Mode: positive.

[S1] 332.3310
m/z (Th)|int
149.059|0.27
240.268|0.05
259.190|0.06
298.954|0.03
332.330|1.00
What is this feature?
Best ion formula, uncertain: C23H42N+.

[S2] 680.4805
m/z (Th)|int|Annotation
99.029|0.13|
159.033|0.13|
495.265|0.18|C30H40O4P+
551.326|0.77|C34H48O4P+
607.388|1.00|C38H56O4P+ (loss of C4H11N)
663.452|0.76|C42H64O4P+ (loss of NH3)
670.970|0.17|
Annotation?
Likely Tris(2,4-di-tert-butylphenyl)phosphate, CC(C)(C)c1ccc(OP(=O)(Oc2ccc(C(C)(C)C)cc2C(C)(C)C)Oc2ccc(C(C)(C)C)cc2C(C)(C)C)c(C(C)(C)C)c1 (C42H63O4P, [M+NH4]+). Likely class: Organic phosphoric acids and derivatives.
Possible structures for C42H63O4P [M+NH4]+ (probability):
  Tris(2,4-di-tert-butylphenyl)phosphate, CC(C)(C)c1ccc(OP(=O)(Oc2ccc(C(C)(C)C)cc2C(C)(C)C)Oc2ccc(C(C)(C)C)cc2C(C)(C)C)c(C(C)(C)C)c1, p=0.71
  tris(3,5-ditert-butylphenyl) phosphate, CC(C)(C)c1cc(OP(=O)(Oc2cc(C(C)(C)C)cc(C(C)(C)C)c2)Oc2cc(C(C)(C)C)cc(C(C)(C)C)c2)cc(C(C)(C)C)c1, p=0.04
  not listed, p=0.25

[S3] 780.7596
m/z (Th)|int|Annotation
54.919|0.07|
135.117|0.10|C10H15+
164.970|0.10|
202.826|0.10|
215.179|0.10|C16H23+
222.870|0.10|
256.114|0.11|
308.752|0.09|
369.350|1.00|C27H45+
463.551|0.12|
469.909|0.12|
What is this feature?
Probably CE 26:1, C53H94O2, as [M+NH4]+. This scan alone may not settle the call.

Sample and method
Sample origin: Homo sapiens
Acquired on: Thermo Q Exactive Orbitrap
Study design: Lipidomics of CWR22res prostate cancer cells comparing empty-vector control with THEM6 overexpression. Part of a study of how THEM6 shapes lipid remodelling, especially ether lipids, in castration-resistant prostate cancer. Each line was run in three biological replicates with three injection sets.
Preparation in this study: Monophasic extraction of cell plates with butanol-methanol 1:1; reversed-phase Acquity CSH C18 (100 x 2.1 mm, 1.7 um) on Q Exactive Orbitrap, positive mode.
Extract: butanol-methanol 1:1
Strain: CWR22res
Material: prostate cancer cells
Genotype: empty vector control
Study: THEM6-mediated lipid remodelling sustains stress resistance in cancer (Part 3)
